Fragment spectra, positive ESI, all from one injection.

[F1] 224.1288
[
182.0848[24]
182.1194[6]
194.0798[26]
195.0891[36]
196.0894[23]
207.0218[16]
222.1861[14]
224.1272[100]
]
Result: The ion is C12H18NO3+. This scan alone may not settle the call. Eluted at 230 s.

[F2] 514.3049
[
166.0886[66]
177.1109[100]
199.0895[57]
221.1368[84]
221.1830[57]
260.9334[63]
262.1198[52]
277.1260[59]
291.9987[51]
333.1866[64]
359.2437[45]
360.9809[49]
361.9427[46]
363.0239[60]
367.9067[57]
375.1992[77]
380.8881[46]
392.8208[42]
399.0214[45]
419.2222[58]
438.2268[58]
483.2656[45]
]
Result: Tentative composition C32H40N3O3+. This scan alone may not settle the call. Eluted at 233 s.

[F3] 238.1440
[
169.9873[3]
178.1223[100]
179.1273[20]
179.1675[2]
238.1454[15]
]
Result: C13H20NO3+; most likely C13H19NO3 as [M+H]+. No structure assigned. This scan alone may not settle the call. (p = 0.81). Eluted at 294 s.
Assigned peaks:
- 238.1454 = precursor
- 178.1223 = C11H16NO+ (C2H4O2 lost)

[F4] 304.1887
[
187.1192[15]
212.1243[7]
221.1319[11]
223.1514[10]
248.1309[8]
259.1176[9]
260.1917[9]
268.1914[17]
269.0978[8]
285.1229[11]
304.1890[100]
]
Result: The ion is C16H27NNaO3+. This ion alone may not settle the call. Eluted at 302 s.

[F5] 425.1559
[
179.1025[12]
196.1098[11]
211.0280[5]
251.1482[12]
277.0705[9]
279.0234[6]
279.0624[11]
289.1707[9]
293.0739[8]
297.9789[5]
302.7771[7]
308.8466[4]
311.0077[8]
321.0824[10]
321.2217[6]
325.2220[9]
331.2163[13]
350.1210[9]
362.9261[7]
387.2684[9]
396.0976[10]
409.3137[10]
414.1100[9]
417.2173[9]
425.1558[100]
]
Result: Tentative composition C22H26NaO7+. This scan alone may not settle the call. Eluted at 303 s.

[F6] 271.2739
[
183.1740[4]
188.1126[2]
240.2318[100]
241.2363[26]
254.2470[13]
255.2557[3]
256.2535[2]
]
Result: [M+H]+ of C16H34N2O; a weak lead is N-[3-(methylamino)propyl]dodecanamide, CCCCCCCCCCCC(=O)NCCCNC or something close to it. (p = 0.64). Eluted at 316 s.
Assigned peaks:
- 254.2470 = C16H32NO+ (NH3 lost)
- 240.2318 = C15H30NO+ (CH5N lost)
Possible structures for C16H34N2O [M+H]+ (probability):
- N-[3-(methylamino)propyl]dodecanamide, CCCCCCCCCCCC(=O)NCCCNC, p=64%
- none of these, p=36%

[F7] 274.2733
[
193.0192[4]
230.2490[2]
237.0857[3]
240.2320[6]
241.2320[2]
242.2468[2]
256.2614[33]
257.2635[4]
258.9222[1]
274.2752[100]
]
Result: The ion is C16H36NO2+. This scan alone may not settle the call. Eluted at 319 s.

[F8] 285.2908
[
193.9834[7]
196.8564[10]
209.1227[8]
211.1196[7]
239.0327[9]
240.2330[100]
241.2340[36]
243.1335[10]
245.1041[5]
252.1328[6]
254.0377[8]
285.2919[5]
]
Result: C17H37N2O+; most likely C17H36N2O as [M+H]+. No structure assigned. This scan alone may not settle the call. (p = 0.75). Eluted at 323 s.
Assigned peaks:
- 285.2919 = precursor
- 240.2330 = C15H30NO+ (C2H7N lost)
Possible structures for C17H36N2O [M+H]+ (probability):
- N-[3-(Dimethylamino)propyl]dodecanamide, CCCCCCCCCCCC(=O)NCCCN(C)C, p=25%
- N-[2-(dimethylamino)ethyl]tridecanamide, CCCCCCCCCCCCC(=O)NCCN(C)C, p=10%
- N-[3-(ethylamino)propyl]dodecanamide, CCCCCCCCCCCC(=O)NCCCNCC, p=3%
- none of these, p=62%

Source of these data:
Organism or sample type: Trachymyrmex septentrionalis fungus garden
Instrument: maXis
This injection: material: fungus garden; method: C18 reversed phase, ESI, maXis Q-TOF; extract: dichloromethane/methanol
Dataset: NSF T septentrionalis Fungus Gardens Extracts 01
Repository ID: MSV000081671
